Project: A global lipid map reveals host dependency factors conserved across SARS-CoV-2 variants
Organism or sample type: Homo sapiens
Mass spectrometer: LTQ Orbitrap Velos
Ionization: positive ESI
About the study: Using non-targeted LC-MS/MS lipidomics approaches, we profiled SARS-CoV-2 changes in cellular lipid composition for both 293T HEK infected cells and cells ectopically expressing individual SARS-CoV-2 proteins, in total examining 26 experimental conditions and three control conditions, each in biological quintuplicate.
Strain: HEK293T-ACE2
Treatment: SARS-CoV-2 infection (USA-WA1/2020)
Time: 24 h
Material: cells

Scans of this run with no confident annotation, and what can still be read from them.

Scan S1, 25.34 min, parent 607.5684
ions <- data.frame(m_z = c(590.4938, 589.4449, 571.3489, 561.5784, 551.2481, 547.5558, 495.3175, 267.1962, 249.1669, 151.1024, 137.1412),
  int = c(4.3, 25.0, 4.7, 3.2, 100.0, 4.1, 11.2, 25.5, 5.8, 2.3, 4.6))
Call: Composition C39H75O4+; not identified further. This scan alone may not settle the call. Much of the strong signal is not assigned to this ion.

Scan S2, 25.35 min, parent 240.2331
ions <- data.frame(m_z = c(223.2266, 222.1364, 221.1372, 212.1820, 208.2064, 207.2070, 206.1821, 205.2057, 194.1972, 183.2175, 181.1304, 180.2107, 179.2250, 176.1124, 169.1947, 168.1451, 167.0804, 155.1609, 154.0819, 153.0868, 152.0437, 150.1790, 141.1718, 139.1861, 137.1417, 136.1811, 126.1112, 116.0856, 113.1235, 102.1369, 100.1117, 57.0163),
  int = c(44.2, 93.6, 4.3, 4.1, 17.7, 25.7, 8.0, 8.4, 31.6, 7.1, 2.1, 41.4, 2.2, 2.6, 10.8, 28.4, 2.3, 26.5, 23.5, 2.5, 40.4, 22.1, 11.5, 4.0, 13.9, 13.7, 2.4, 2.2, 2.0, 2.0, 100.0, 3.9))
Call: Tentative composition C15H30NO+. Much of the strong signal is not assigned to this ion.

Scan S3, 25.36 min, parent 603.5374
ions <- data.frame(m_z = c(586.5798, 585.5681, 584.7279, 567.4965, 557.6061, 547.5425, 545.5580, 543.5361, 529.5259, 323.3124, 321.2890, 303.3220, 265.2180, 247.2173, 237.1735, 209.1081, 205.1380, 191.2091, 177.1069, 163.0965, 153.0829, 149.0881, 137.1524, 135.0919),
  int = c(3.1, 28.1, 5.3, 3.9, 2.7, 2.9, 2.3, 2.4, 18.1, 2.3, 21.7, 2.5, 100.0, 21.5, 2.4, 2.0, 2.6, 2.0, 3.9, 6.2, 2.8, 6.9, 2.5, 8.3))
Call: Tentative composition C39H71O4+.
Fragment ions: 163.0965: C7H15O4+; 265.2180: C17H29O2+
